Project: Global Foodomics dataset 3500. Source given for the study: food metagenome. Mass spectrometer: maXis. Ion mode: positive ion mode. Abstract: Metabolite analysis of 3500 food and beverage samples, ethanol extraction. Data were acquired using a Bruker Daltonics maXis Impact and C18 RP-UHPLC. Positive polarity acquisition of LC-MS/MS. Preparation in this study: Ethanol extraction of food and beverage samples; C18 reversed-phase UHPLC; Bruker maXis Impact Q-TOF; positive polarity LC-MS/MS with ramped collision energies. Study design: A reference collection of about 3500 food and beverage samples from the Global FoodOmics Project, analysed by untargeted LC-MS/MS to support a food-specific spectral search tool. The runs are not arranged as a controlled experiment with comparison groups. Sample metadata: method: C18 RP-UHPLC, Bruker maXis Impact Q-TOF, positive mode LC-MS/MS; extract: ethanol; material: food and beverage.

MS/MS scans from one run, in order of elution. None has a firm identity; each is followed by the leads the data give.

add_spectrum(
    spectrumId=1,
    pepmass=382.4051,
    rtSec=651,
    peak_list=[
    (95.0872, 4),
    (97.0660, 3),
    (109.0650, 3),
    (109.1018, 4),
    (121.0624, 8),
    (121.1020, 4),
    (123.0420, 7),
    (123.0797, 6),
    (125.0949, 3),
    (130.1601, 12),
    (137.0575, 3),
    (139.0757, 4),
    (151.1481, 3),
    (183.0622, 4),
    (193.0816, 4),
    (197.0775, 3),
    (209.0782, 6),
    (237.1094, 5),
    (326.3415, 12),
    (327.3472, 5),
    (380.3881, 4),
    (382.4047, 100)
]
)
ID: Ion formula probably C25H52NO+.

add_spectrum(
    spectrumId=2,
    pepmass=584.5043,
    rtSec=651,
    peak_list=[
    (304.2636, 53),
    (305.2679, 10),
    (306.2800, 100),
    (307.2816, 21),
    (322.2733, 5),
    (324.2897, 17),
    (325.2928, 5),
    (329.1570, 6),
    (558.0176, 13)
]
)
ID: C38H66NO3+; most likely C38H65NO3 as [M+H]+. No structure assigned. A better scan would help confirm this.
Peak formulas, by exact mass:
- 304.2636: C20H34NO+
- 306.2800: C20H36NO+
- 322.2733: C20H36NO2+
- 324.2897: C20H38NO2+

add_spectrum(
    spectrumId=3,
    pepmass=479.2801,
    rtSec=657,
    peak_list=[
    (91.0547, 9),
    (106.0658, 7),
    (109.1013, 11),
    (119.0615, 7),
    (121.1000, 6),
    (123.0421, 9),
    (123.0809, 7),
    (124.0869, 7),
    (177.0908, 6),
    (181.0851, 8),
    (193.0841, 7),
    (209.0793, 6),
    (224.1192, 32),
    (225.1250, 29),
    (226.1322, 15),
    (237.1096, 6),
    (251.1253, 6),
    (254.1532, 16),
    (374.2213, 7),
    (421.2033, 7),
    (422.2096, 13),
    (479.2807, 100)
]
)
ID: Low-mass fragments fit 124.0869 C6H10N3+, 109.1013 C8H13+, 106.0658 C7H8N+, 91.0547 C7H7+.

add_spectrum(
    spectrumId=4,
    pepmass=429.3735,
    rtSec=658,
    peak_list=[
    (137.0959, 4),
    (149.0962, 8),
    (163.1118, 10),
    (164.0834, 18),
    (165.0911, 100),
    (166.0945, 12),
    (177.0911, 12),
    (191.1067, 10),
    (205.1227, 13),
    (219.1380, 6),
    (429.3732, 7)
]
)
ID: C29H49O2+; most likely C29H48O2 as [M+H]+. No structure assigned. Likely class: Prenol lipids.
Ranked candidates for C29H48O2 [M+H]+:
- 0.30 C=C(C)CCCC(C)CCCC(C)CCCC1(C)CCc2c(C)c(O)c(C)c(C)c2O1
- 0.03 C=C(C)C(CCC(C)CCCC(C)C)CCC1(C)CCc2c(C)c(O)c(C)c(C)c2O1
- 0.67 none of these
Peak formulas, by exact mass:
- 137.0959: C9H13O+
- 149.0962: C10H13O+
- 163.1118: C11H15O+
- 164.0834: C10H12O2+•
- 165.0911: C10H13O2+
- 177.0911: C11H13O2+
- 191.1067: C12H15O2+
- 205.1227: C13H17O2+
- 219.1380: C14H19O2+
- 429.3732: precursor

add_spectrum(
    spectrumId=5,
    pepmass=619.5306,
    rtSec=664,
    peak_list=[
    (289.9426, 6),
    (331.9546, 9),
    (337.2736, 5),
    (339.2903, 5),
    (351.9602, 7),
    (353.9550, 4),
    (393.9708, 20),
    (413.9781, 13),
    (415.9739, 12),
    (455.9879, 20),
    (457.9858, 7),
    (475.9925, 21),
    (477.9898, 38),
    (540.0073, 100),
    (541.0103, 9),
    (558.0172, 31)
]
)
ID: Ion formula probably C39H71O5+. Some main peaks are unassigned, so the spectrum may be mixed.

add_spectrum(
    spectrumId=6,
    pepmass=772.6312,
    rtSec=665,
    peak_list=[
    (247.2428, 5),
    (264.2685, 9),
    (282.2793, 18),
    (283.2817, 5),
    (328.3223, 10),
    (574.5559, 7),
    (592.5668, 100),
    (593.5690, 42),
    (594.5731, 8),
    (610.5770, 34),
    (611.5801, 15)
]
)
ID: C44H86NO9+; most likely C44H85NO9 as [M+H]+. No structure assigned. Likely class: Sphingolipids.
Peak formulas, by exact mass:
- 247.2428: C18H31+
- 264.2685: C18H34N+
- 282.2793: C18H36NO+
- 328.3223: C20H42NO2+
- 574.5559: C38H72NO2+
- 592.5668: C38H74NO3+
- 610.5770: C38H76NO4+

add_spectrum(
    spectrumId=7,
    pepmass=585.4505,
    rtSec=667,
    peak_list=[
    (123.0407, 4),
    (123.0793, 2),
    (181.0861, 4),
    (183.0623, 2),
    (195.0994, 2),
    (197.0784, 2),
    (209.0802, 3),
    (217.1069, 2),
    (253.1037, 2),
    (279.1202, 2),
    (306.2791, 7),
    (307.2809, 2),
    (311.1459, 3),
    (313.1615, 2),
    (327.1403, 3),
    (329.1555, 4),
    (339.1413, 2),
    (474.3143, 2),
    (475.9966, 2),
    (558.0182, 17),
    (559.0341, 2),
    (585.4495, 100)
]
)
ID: No confident match or formula.

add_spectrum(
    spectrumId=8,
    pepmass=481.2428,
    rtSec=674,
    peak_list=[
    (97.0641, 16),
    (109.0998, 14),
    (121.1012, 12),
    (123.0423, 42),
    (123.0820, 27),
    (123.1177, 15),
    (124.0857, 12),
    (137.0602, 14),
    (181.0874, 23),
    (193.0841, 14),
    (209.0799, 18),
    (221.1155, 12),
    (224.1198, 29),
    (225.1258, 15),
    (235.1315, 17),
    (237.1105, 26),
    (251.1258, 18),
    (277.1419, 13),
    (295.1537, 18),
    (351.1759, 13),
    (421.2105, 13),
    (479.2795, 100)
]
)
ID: Low-mass fragments fit 123.1177 C9H15+, 121.1012 C9H13+.

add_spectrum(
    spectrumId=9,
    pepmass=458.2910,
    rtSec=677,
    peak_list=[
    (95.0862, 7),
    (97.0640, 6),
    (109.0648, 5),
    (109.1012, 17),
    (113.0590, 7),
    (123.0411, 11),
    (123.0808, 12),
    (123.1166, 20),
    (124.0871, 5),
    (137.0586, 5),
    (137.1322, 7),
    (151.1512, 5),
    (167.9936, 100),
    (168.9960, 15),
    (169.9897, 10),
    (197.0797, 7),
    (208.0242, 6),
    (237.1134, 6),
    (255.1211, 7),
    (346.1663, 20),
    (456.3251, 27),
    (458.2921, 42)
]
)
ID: Low-mass fragments fit 137.1322 C10H17+, 123.1166 C9H15+, 109.1012 C8H13+, 109.0648 C7H9O+, 95.0862 C7H11+.

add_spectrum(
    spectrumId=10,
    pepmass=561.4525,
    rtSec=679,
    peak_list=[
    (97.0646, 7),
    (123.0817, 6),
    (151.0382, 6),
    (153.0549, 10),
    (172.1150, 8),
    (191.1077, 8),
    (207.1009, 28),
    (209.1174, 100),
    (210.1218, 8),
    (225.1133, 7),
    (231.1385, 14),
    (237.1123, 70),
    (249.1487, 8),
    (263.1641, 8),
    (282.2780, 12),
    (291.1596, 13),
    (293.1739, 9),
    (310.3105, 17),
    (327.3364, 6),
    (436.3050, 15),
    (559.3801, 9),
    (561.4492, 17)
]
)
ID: Ion formula probably C35H61O5+.
Peak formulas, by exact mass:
- 97.0646: C6H9O+
- 151.0382: C8H7O3+
- 153.0549: C8H9O3+
- 207.1009: C12H15O3+
- 209.1174: C12H17O3+
- 225.1133: C12H17O4+
- 231.1385: C15H19O2+
- 237.1123: C13H17O4+
- 249.1487: C15H21O3+
- 263.1641: C16H23O3+
- 291.1596: C17H23O4+
- 293.1739: C17H25O4+
- 561.4492: precursor

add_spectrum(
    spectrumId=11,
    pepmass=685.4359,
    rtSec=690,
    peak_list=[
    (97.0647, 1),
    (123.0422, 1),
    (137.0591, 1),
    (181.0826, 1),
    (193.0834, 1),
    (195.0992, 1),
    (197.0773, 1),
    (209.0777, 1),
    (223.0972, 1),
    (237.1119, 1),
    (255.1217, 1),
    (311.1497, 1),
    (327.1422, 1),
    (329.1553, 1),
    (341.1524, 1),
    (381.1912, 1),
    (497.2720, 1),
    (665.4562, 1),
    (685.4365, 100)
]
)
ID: The ion is C42H63NaO4P+. This ion alone may not settle the call.

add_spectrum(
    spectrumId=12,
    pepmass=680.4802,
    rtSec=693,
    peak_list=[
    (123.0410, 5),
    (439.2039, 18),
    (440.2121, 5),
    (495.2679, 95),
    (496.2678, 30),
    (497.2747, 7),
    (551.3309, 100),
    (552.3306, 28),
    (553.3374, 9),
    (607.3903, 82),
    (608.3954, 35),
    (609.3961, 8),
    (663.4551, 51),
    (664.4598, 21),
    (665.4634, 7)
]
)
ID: Likely Tris(2,4-di-tert-butylphenyl)phosphate, CC(C)(C)c1ccc(OP(=O)(Oc2ccc(C(C)(C)C)cc2C(C)(C)C)Oc2ccc(C(C)(C)C)cc2C(C)(C)C)c(C(C)(C)C)c1 (C42H63O4P, [M+NH4]+). Likely class: Organic phosphoric acids and derivatives.
Ranked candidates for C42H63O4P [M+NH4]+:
- 0.80 Tris(2,4-di-tert-butylphenyl)phosphate, CC(C)(C)c1ccc(OP(=O)(Oc2ccc(C(C)(C)C)cc2C(C)(C)C)Oc2ccc(C(C)(C)C)cc2C(C)(C)C)c(C(C)(C)C)c1
- 0.20 none of these
Peak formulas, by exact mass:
- 439.2039: C26H32O4P+
- 495.2679: C30H40O4P+
- 551.3309: C34H48O4P+
- 607.3903: C38H56O4P+ loss of C4H11N
- 663.4551: C42H64O4P+ loss of NH3

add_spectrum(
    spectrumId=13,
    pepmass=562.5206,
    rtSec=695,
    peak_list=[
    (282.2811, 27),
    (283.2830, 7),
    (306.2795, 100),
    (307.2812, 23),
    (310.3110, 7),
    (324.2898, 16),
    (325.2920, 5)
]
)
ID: C36H68NO3+; most likely C36H67NO3 as [M+H]+. No structure assigned.
Ranked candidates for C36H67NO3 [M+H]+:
- 0.15 CCCCCC=CCC=CCCCCCCCC(=O)NCCOC(=O)CCCCCCCCCCCCCCC (in silico)
- 0.03 2-(hexadecanoylamino)ethyl (9Z,12Z)-octadeca-9,12-dienoate, CCCCCC=CCC=CCCCCCCCC(=O)OCCNC(=O)CCCCCCCCCCCCCCC
- 0.82 none of these
Peak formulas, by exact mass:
- 306.2795: C20H36NO+
- 310.3110: C20H40NO+
- 324.2898: C20H38NO2+

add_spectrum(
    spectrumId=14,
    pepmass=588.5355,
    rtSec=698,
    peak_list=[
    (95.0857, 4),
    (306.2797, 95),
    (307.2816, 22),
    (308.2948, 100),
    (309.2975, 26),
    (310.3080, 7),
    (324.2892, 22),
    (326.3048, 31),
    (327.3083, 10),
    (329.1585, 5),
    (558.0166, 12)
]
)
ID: C38H70NO3+; most likely C38H69NO3 as [M+H]+. No structure assigned.
Ranked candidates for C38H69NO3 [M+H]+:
- 0.14 CCCCCC=CCC=CCCCCCCCC(=O)NCCOC(=O)CCCCCCCC=CCCCCCCCC (in silico)
- 0.86 none of these
Peak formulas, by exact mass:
- 95.0857: C7H11+
- 306.2797: C20H36NO+
- 308.2948: C20H38NO+
- 324.2892: C20H38NO2+
- 326.3048: C20H40NO2+

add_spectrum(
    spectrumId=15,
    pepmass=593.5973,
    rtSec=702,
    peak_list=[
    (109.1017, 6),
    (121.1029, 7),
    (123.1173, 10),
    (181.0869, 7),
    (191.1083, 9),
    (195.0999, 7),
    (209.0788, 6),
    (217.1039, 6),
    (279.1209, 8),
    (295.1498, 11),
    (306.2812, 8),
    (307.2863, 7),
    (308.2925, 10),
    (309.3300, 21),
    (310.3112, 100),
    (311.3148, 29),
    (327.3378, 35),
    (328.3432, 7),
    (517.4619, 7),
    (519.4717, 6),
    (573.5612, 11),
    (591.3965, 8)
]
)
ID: C38H77N2O2+; most likely C38H76N2O2 as [M+H]+. No structure assigned. Likely class: Fatty Acyls.
Ranked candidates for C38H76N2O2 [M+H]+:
- 0.43 CCCCCCCCCCCCCCCCCC(=O)NCCNC(=O)CCCCCCCCCCCCCCCCC
- 0.11 CC(C)CCCCCCCCCCCCCCC(=O)NCCNC(=O)CCCCCCCCCCCCCCC(C)C
- 0.46 none of these
Peak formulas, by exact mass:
- 109.1017: C8H13+
- 123.1173: C9H15+
- 310.3112: C20H40NO+
- 327.3378: C20H43N2O+
